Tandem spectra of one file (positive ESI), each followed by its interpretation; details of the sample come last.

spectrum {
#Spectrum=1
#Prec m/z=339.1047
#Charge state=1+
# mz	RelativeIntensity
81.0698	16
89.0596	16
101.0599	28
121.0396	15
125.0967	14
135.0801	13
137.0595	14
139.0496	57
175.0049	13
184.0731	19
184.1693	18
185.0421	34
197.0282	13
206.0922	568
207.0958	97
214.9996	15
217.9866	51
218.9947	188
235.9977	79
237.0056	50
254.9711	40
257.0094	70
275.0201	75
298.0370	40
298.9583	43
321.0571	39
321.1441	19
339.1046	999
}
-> Ion formula C14H20NaO8+; adduct and structure open. This scan alone may not settle the call. tR 0.6 min.

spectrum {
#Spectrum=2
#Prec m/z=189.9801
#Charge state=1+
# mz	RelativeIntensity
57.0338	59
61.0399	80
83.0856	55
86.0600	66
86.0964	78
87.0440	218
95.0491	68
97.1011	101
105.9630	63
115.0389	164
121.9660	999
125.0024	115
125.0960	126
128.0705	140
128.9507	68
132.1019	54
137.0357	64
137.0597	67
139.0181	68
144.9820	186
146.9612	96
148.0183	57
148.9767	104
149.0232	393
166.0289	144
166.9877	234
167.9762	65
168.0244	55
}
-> Likely metal adduct ion. tR 0.6 min.

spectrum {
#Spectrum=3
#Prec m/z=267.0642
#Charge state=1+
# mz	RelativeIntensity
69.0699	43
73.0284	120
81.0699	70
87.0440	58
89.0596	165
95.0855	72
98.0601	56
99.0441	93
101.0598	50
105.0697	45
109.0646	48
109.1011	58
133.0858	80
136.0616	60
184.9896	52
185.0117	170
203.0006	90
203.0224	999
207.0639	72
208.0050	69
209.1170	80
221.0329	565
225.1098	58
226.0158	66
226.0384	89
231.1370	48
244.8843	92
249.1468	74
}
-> By mass alone: 136.0616 C5H6N5+, 133.0858 C6H13O3+, 109.1011 C8H13+, 99.0441 C5H7O2+, 98.0601 C5H8NO+, 95.0855 C7H11+, 89.0596 C4H9O2+, 87.0440 C4H7O2+, 81.0699 C6H9+, 73.0284 C3H5O2+. Often a marker: 89.0596 (polyethylene glycol unit); isomers are possible. No formula scored well. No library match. tR 0.6 min.

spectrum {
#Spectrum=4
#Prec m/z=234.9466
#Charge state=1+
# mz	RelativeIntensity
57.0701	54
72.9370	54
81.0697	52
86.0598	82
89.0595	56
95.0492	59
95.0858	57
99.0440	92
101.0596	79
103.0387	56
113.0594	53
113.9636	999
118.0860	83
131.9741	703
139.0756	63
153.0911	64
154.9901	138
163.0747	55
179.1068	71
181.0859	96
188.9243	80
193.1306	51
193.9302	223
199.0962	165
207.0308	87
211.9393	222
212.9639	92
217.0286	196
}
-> Reads as iron adduct ion (FeC4H7N2O4S+). tR 0.6 min.

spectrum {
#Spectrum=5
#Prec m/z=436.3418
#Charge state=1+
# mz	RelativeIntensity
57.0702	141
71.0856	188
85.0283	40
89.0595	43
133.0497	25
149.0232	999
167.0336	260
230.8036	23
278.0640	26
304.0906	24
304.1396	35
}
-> C26H46NO4+; most likely C26H42O4 as [M+NH4]+. No structure assigned. Class: Benzene and substituted derivatives. tR 0.6 min.
Chance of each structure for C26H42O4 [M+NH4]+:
- 0.11 Dinonyl phthalate, CCCCCCCCCOC(=O)c1ccccc1C(=O)OCCCCCCCCC
- 0.05 Octyl decyl phthalate, CCCCCCCCCCOC(=O)c1ccccc1C(=O)OCCCCCCCC
- 0.04 1-O-heptyl 2-O-undecyl benzene-1,2-dicarboxylate, CCCCCCCCCCCOC(=O)c1ccccc1C(=O)OCCCCCCC
- 0.03 bis(2-ethylheptyl) benzene-1,2-dicarboxylate, CCCCCC(CC)COC(=O)c1ccccc1C(=O)OCC(CC)CCCCC
- 0.77 other
Fragment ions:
- 167.0336 C8H7O4+
- 149.0232 C8H5O3+
- 71.0856 C5H11+
- 57.0702 C4H9+

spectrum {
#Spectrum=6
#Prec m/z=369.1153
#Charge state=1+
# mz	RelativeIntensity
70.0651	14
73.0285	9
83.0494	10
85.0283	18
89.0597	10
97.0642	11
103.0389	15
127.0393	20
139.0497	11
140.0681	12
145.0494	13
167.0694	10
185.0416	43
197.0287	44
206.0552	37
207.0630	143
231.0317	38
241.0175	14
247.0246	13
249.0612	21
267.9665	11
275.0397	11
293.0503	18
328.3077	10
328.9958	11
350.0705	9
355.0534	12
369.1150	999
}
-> C15H22NaO9+; most likely C15H22O9 as [M+Na]+. No structure assigned. tR 0.6 min.
Fragment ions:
- 369.1150 C15H22NaO9+ precursor
- 275.0397 C10H11O9+ (loss of C5H11Na)
- 249.0612 C9H13O8+ (loss of C6H9NaO)
- 207.0630 C9H12NaO4+ (loss of C6H10O5)
- 206.0552 C9H11NaO4+•
- 197.0287 C5H9O8+ (loss of C10H13NaO)
- 185.0416 C6H10NaO5+ (loss of C9H12O4)
- 167.0694 C9H11O3+
- 145.0494 C6H9O4+
- 127.0393 C6H7O3+
- 103.0389 C4H7O3+
- 97.0642 C6H9O+
- 89.0597 C4H9O2+
- 85.0283 C4H5O2+
- 83.0494 C5H7O+
- 73.0285 C3H5O2+

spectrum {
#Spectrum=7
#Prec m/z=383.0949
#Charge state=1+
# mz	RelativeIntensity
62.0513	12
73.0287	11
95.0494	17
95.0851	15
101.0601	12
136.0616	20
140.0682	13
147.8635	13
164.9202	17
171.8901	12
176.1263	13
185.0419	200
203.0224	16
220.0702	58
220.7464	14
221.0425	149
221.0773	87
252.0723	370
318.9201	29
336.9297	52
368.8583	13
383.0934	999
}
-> Tentative composition C15H20NaO10+. This scan alone may not settle the call. tR 0.6 min.
Chance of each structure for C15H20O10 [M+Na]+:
- 0.04 Glucosyringic acid, COc1cc(C(=O)O)cc(OC)c1OC1OC(CO)C(O)C(O)C1O
- 0.03 Benzoic acid + 1O, 2MeO, O-Hex, COc1cc(C(=O)OC2OC(CO)C(O)C(O)C2O)cc(OC)c1O
- 0.03 COc1cc(C(=O)OC2C(O)C(O)C(O)C(O)C2O)cc(OC)c1O
- 0.90 other
Fragment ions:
- 383.0934 C15H20NaO10+ precursor
- 221.0773 C10H14NaO4+ (loss of C5H6O6)
- 221.0425 C9H10NaO5+ (loss of C6H10O5)
- 220.0702 C10H13NaO4+•
- 185.0419 C6H10NaO5+ (loss of C9H10O5)
- 95.0851 C7H11+
- 95.0494 C6H7O+

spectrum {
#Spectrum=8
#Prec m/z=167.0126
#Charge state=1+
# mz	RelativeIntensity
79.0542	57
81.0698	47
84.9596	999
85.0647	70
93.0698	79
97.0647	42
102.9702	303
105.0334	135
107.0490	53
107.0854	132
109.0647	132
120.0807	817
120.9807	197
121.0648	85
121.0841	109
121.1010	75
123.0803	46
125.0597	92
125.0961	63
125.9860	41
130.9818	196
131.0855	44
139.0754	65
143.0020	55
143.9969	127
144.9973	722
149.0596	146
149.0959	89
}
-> Likely inorganic or metal-containing ion. This scan alone may not settle the call. tR 0.6 min.

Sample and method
Source given for the study: built environment
MS platform: Q Exactive
Setting: research building
Extract: 50% ethanol
Method: C18 positive ESI Q Exactive Plus
Surface location: door_handle_lab
Material: metal surface swab
Dataset: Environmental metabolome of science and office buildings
